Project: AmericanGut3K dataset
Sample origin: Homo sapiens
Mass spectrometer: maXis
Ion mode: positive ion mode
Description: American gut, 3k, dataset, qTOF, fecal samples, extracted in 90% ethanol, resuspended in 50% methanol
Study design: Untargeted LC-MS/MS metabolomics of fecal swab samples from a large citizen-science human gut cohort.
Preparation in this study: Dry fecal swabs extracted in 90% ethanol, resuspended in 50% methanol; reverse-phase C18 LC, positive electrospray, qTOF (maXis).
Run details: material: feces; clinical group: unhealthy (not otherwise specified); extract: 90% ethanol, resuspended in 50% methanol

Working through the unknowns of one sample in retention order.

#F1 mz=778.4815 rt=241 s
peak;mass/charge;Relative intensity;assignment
1;215.128;100.0;C11H19O4+
2;778.480;50.5;C35H72NO17+ (precursor)
3;89.058;17.1;
4;467.225;14.5;
5;216.132;11.1;
6;259.154;10.8;C13H23O5+
7;317.148;10.6;C14H23NO7+•
8;241.139;9.3;
9;692.629;9.3;
10;776.420;9.3;
11;303.182;8.7;
12;266.834;8.0;
13;145.100;7.8;C11H13+
14;439.151;7.8;
15;374.038;7.4;C6H16NO17+
16;391.226;6.9;C26H31O3+
17;607.214;6.9;
18;659.177;6.9;
19;291.165;6.7;
20;392.074;6.3;
21;443.213;6.3;C18H35O12+
22;227.067;6.1;
-> Ion C35H72NO17+, likely [M+NH4]+ of C35H68O17; structure open. This scan alone may not settle the call.
Candidates for C35H68O17 [M+NH4]+, with the chance of each: 16% O=C(O)CCCCCCCC(=O)OCCOCCOCCOCCOCCOCCOCCOCCOCCOCCOCCOCCOCCO (in silico); 84% none of these

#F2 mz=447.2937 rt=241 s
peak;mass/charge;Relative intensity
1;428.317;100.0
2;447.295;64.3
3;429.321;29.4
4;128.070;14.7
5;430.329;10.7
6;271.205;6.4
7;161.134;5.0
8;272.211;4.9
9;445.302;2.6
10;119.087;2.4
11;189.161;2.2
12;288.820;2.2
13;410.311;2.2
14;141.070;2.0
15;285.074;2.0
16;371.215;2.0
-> Tentative composition C21H44NaO8+. Another ion of the same compound would help confirm this. Some main peaks are unassigned, so the spectrum may be mixed.

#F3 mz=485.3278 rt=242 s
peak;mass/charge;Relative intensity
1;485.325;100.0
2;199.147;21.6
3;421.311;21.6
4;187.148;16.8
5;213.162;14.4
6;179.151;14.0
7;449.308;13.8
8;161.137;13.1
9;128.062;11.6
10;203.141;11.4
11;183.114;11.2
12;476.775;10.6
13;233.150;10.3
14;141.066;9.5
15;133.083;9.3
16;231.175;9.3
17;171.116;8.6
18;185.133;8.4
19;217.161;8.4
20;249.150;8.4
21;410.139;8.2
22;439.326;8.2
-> Tentative composition C30H45O5+.

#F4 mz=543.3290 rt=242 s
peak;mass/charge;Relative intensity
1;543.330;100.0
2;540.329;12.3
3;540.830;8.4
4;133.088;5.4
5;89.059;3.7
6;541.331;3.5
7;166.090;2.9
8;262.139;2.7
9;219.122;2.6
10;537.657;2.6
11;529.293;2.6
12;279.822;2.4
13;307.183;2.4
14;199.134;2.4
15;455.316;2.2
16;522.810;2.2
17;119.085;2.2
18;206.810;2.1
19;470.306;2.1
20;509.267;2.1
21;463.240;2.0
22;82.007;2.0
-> Composition C30H48NaO7+; not identified further. Another ion of the same compound would help confirm this.

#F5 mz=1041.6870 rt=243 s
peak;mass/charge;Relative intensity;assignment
1;485.326;100.0;C30H45O5+
2;521.346;62.3;
3;486.328;25.5;
4;522.352;23.2;
5;467.317;14.6;C30H43O4+
6;503.337;12.8;C30H47O6+
7;449.306;10.1;C30H41O3+
8;421.308;8.7;C29H41O2+
9;403.305;7.8;C22H43O6+
10;504.341;7.7;
11;1041.680;5.9;C60H97O14+ (precursor)
12;199.149;5.3;
13;487.335;5.2;C37H43+
14;187.147;4.9;C14H19+
15;523.350;4.5;
16;459.353;4.4;
17;175.146;4.3;
18;404.301;4.3;
19;468.315;4.3;
20;215.142;4.1;C15H19O+
21;455.321;4.0;
22;431.291;3.9;
-> Ion C60H97O14+, likely [2M+H]+ of C30H48O7; structure open. Another ion of the same compound would help confirm this.

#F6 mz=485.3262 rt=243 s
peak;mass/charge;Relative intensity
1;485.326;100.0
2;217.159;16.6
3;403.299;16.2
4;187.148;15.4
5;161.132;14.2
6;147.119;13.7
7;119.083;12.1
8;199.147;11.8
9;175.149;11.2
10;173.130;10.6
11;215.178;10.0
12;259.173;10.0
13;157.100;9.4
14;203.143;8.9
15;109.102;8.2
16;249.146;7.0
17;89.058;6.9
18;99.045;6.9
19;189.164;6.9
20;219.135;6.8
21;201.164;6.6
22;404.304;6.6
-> Ion C30H45O5+, likely [M+H]+ of C30H44O5; structure open.

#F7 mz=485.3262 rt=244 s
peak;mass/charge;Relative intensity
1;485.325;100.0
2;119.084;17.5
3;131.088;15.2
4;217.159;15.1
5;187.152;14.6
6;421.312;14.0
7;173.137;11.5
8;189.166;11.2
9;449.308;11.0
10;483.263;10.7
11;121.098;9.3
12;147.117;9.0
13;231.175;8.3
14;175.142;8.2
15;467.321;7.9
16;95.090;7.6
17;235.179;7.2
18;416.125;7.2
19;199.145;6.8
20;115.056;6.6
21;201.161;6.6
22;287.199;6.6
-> Composition C30H45O5+; not identified further.

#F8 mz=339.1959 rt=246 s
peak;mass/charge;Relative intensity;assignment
1;121.064;100.0;C8H9O+
2;339.196;95.6;C22H27O3+ (precursor)
3;147.081;72.9;
4;311.199;49.1;C21H27O2+ (CO lost)
5;135.080;44.8;C9H11O+
6;265.160;39.8;
7;173.096;34.1;C12H13O+ (C10H14O2 lost)
8;293.189;31.6;C21H25O+ (CH2O2 lost)
9;171.080;26.6;C12H11O+ (C10H16O2 lost)
10;161.096;26.3;C11H13O+ (C11H14O2 lost)
11;225.130;25.9;
12;177.129;25.9;
13;203.143;22.0;C14H19O+ (C8H8O2 lost)
14;253.160;21.9;
15;159.079;18.1;
16;109.101;15.8;C8H13+
17;159.117;14.5;C12H15+ (C10H12O3 lost)
18;133.099;13.6;
19;267.175;13.6;
20;107.086;13.0;C8H11+
21;148.082;11.0;
22;199.114;10.7;
-> Composition C22H27O3+; not identified further. This scan alone may not settle the call.
Candidates, with the chance of each: 20% vamorolone, CC1CC2C3CCC4=CC(=O)C=CC4(C)C3=CCC2(C)C1(O)C(=O)CO as [M+H-H2O]+; 18% C=C1CC2C3CCC4=CC(=O)C=CC4(C)C3=CCC2(C)C1(O)C(C)=O as [M+H]+; 11% CC12C=CC(=O)C=C1CCC1C2C=CC2(C)C1CCC21CCC(=O)O1 as [M+H]+; 9% CC1CC2C3CCC4=CC(=O)C=CC4(C)C3C=CC2(C)C1(O)C(=O)CO as [M+H-H2O]+; 42% none of these

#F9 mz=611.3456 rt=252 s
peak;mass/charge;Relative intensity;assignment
1;293.186;100.0;C16H25N2O3+
2;168.102;40.7;C9H14NO2+
3;150.090;34.8;C7H10N4+•
4;166.088;34.0;
5;611.348;26.5;C33H47N4O7+ (precursor)
6;275.174;22.8;C16H23N2O2+
7;609.331;18.9;
8;291.167;16.7;
9;292.176;12.3;C13H26NO6+
10;294.190;11.7;
11;177.115;11.1;
12;271.165;10.9;C13H23N2O4+
13;443.261;10.9;C21H37N3O7+•
14;573.378;10.9;
15;317.164;10.6;C21H21N2O+
16;483.164;10.6;
17;230.146;10.0;
18;124.084;9.7;
19;481.557;9.5;
20;505.289;9.5;C27H41N2O7+ (C6H6N2 lost)
21;113.061;9.2;
22;296.682;9.2;
-> Ion C33H47N4O7+, likely [M+H]+ of C33H46N4O7; structure open. This scan alone may not settle the call.

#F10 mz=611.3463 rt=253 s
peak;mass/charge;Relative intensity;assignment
1;293.185;100.0;C16H25N2O3+
2;611.343;88.0;C33H47N4O7+ (precursor)
3;168.102;39.0;C9H14NO2+
4;150.091;36.9;C9H12NO+
5;294.189;27.1;
6;275.173;17.0;
7;169.110;12.3;
8;148.076;11.0;C9H10NO+
9;166.084;10.2;
10;608.324;9.9;
11;291.173;9.6;C21H23O+
12;609.336;9.3;
13;295.189;7.9;
14;160.068;7.1;
15;609.256;6.3;
16;570.001;6.1;
17;451.266;5.7;C25H39O7+ (C8H8N4 lost)
18;566.951;5.5;
19;115.020;5.3;
20;140.071;5.3;C7H10NO2+
21;343.166;5.3;C19H23N2O4+
22;302.152;5.2;C21H20NO+
-> Tentative composition C33H47N4O7+. This scan alone may not settle the call.

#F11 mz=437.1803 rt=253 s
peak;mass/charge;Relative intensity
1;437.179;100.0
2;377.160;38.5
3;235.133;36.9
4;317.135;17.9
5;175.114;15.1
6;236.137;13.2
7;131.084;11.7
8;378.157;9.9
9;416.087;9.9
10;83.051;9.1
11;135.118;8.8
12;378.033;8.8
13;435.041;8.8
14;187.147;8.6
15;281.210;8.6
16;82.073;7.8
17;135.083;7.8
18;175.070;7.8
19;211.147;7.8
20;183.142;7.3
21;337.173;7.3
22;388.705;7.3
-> Tentative composition C20H30NaO9+. This scan alone may not settle the call.

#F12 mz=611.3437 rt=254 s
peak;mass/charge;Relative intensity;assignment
1;293.187;100.0;C16H25N2O3+
2;168.101;91.3;C9H14NO2+
3;150.091;60.3;C9H12NO+
4;611.346;55.1;C33H47N4O7+ (precursor)
5;275.175;43.5;C16H23N2O2+
6;277.154;17.8;C15H21N2O3+
7;233.166;10.0;C14H21N2O+
8;169.106;9.9;
9;151.096;8.0;
10;276.181;6.4;
11;294.199;5.8;
12;609.248;5.8;
13;207.060;5.3;C6H11N2O6+
14;280.851;5.3;
15;400.045;5.3;
16;126.094;5.2;
17;296.946;5.0;
18;491.260;5.0;
19;108.080;4.9;C7H10N+
20;219.142;4.9;
21;577.664;4.9;
22;261.920;4.7;
-> Ion C33H47N4O7+, likely [M+H]+ of C33H46N4O7; structure open. Likely class: Tetrapyrroles and derivatives. This scan alone may not settle the call.

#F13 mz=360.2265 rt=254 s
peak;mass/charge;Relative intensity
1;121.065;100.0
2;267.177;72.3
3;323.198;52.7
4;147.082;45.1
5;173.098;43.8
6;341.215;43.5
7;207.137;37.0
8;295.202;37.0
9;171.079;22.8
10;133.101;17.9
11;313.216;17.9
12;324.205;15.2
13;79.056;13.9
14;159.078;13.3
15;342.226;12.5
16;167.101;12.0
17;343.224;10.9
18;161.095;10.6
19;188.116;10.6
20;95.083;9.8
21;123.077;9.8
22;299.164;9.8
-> Losses from the precursor: 2 H2O to 324.205. By mass alone: 133.101 C10H13+, 121.065 C8H9O+.

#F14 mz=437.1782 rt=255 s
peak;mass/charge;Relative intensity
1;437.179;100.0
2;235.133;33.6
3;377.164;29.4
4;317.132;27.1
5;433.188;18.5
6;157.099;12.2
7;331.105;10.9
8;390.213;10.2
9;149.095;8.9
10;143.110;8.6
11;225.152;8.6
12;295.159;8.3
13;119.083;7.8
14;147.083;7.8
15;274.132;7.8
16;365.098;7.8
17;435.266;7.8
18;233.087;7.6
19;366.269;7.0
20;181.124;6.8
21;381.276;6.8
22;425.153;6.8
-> Tentative composition C20H30NaO9+. This scan alone may not settle the call.

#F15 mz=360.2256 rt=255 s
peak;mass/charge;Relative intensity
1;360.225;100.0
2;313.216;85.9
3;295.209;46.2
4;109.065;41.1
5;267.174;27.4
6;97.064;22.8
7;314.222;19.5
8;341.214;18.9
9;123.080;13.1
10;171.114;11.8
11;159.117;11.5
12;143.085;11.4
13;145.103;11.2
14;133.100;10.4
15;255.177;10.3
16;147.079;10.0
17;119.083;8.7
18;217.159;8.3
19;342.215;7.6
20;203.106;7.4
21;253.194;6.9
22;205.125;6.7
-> By mass alone: 159.117 C12H15+, 143.085 C11H11+, 133.100 C10H13+, 109.065 C7H9O+.

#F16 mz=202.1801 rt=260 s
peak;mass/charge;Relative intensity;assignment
1;202.181;100.0;C11H24NO2+ (precursor)
2;174.185;33.9;C10H24NO+ (CO lost)
3;184.170;16.9;C11H22NO+ (H2O lost)
4;176.009;2.8;
5;172.094;2.7;
6;180.989;2.6;
7;155.975;2.5;
8;174.146;2.1;
9;142.950;2.0;
10;156.172;1.9;
11;194.211;1.9;
12;177.966;1.7;
13;175.194;1.7;
-> Ion C11H24NO2+, likely [M+H]+ of C11H23NO2; structure open. This scan alone may not settle the call.

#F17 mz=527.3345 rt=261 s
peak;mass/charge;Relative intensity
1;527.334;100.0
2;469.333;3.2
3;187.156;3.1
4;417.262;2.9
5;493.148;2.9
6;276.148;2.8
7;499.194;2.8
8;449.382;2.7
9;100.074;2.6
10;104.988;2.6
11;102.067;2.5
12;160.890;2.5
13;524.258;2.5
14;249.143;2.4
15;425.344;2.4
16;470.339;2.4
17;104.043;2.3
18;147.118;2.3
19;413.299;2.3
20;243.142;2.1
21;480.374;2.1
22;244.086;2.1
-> Tentative composition C30H48NaO6+.

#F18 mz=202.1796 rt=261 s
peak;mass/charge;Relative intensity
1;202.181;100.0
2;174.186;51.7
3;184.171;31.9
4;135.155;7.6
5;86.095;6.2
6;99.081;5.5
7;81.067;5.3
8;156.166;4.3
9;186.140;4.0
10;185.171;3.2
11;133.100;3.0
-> By mass alone: 174.186 C10H24NO+, 99.081 C6H11O+, 86.095 C5H12N+.

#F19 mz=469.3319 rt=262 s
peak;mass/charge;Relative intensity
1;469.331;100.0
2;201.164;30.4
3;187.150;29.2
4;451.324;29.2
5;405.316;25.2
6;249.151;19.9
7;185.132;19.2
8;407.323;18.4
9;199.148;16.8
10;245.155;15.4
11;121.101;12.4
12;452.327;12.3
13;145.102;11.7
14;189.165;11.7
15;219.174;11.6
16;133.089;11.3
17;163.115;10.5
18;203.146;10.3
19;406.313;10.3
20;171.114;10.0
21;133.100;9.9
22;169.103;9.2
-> Composition C30H45O4+; not identified further. This scan alone may not settle the call.

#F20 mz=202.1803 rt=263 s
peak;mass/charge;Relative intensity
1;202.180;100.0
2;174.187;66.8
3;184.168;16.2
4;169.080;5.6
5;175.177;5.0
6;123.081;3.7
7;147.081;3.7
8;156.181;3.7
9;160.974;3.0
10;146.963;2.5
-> Composition C11H24NO2+; not identified further. This scan alone may not settle the call.

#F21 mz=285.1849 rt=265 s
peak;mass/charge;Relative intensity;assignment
1;121.064;100.0;C8H9O+ (C11H16O lost)
2;285.185;81.2;C19H25O2+ (precursor)
3;151.112;28.9;C10H15O+ (C9H10O lost)
4;147.117;23.3;C11H15+ (C8H10O2 lost)
5;267.174;20.5;C19H23O+ (H2O lost)
6;122.068;8.5;
7;135.080;6.7;C9H11O+ (C10H14O lost)
8;133.100;6.2;C10H13+ (C9H12O2 lost)
9;147.080;5.5;C10H11O+ (C9H14O lost)
10;173.093;4.6;
11;159.117;4.6;C12H15+ (C7H10O2 lost)
12;268.176;4.1;
13;148.119;3.8;
14;152.114;2.8;
15;109.101;2.4;
16;107.084;2.3;
-> [M+H]+ of C19H24O2, probably Androsta-1,4-Dien-3,17-Dione, CC12C=CC(=O)C=C1CCC1C2CCC2(C)C(=O)CCC12. Likely class: Steroids and steroid derivatives.
Candidates for C19H24O2 [M+H]+, with the chance of each: 76% Androsta-1,4-Dien-3,17-Dione, CC12C=CC(=O)C=C1CCC1C2CCC2(C)C(=O)CCC12; 10% CC12CCC3C(CCC4=CC(=O)C=CC43C)C1CC(=O)C2; 14% none of these

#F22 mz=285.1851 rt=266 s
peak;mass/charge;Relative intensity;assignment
1;121.064;100.0;C8H9O+ (C11H16O lost)
2;285.185;88.1;C19H25O2+ (precursor)
3;151.111;25.0;C10H15O+ (C9H10O lost)
4;147.117;21.2;C11H15+ (C8H10O2 lost)
5;267.174;18.8;C19H23O+ (H2O lost)
6;122.067;9.9;
7;135.080;5.5;C9H11O+ (C10H14O lost)
8;159.118;5.1;
9;147.080;4.8;C10H11O+ (C9H14O lost)
10;133.102;4.8;
11;268.177;3.8;
12;173.095;3.2;
13;107.084;2.8;
14;152.116;2.6;
15;145.102;2.6;
16;93.069;2.5;
17;148.122;2.5;
18;171.080;2.3;
19;159.080;2.0;
-> [M+H]+ of C19H24O2, probably Androsta-1,4-Dien-3,17-Dione, CC12C=CC(=O)C=C1CCC1C2CCC2(C)C(=O)CCC12. Likely class: Steroids and steroid derivatives.
Candidates for C19H24O2 [M+H]+, with the chance of each: 76% Androsta-1,4-Dien-3,17-Dione, CC12C=CC(=O)C=C1CCC1C2CCC2(C)C(=O)CCC12; 10% CC12CCC3C(CCC4=CC(=O)C=CC43C)C1CC(=O)C2; 14% none of these
